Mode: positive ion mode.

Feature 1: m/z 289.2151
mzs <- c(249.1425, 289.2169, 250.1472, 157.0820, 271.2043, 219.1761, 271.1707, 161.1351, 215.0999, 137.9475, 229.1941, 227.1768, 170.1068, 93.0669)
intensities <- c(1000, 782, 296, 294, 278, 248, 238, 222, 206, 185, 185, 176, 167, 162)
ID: Losses from the precursor: H2O to 271.2043, C2H4O2 to 229.1941. Composition C19H29O2+; not identified further. A better scan would help confirm this. Some main peaks are unassigned, so the spectrum may be mixed. tR 5.8 min.

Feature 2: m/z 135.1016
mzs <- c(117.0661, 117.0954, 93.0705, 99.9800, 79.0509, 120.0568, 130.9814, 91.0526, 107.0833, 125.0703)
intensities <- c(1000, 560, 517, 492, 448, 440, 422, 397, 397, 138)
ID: Tentative composition C6H15O3+. The call may need more than this one scan. Some main peaks are unassigned, so the spectrum may be mixed. tR 5.8 min.

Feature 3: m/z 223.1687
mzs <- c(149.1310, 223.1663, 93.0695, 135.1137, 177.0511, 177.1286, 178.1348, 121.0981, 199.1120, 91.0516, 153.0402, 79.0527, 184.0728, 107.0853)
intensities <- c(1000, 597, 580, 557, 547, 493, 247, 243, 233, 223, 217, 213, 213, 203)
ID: Low-mass fragments fit 107.0853 C8H11+. Formula: undetermined. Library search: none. tR 5.8 min.

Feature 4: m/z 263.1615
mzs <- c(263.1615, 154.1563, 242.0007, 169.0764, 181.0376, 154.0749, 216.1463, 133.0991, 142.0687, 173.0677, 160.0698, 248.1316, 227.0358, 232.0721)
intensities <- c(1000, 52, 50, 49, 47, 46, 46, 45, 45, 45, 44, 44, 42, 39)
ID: Composition C14H24NaO3+; not identified further. Another ion of the same compound would help confirm this. tR 5.8 min.

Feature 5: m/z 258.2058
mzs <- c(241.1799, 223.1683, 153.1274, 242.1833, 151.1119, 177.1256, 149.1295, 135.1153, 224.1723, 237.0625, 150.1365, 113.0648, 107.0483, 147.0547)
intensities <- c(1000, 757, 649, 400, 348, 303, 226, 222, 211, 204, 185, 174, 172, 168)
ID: Losses from the precursor: NH3 to 241.1799, H2O + NH3 to 223.1683. Fragment formulas: 241.1799 C14H25O3+, 223.1683 C14H23O2+, 153.1274 C10H17O+, 135.1153 C10H15+. Tentative composition C14H28NO3+. Some main peaks are unassigned, so the spectrum may be mixed. tR 5.8 min.

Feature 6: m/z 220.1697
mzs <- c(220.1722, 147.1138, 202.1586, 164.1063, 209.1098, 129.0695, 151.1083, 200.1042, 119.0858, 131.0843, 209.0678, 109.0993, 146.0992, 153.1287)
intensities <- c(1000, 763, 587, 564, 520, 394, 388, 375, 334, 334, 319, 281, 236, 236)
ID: Losses from the precursor: H2O to 202.1586, C4H8 to 164.1063. Low-mass fragments fit 119.0858 C9H11+. Formula: undetermined. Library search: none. tR 5.8 min.

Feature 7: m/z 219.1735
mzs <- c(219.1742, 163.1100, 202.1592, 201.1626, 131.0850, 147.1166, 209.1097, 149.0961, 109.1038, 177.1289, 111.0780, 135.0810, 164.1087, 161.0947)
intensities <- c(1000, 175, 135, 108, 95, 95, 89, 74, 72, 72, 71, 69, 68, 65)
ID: Losses from the precursor: H2O to 201.1626, C4H8 to 163.1100. Fragment formulas: 201.1626 C15H21+, 131.0850 C10H11+. Composition C15H23O+; not identified further. tR 5.8 min.

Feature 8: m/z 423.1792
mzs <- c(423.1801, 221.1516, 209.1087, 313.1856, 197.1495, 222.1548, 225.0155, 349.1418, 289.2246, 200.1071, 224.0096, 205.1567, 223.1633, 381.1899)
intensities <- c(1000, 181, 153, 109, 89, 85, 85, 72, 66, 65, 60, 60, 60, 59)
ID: Tentative composition C23H28NaO6+. Another ion of the same compound would help confirm this. tR 5.8 min.

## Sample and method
Species named by the depositors: Homo sapiens
MS platform: maXis
Preparation in this study: Products extracted in 50:50 ethanol/water, dried, resuspended with internal standards (fluconazole, amitriptyline); UPLC C18 column, maXis Q-TOF, positive ESI, data-dependent MS/MS, m/z 80-2000.
Study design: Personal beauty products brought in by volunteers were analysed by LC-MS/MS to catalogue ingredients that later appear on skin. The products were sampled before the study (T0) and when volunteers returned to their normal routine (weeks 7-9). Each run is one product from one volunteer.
Method: UPLC-Q-TOF maXis positive mode
Material: personal beauty product
Study: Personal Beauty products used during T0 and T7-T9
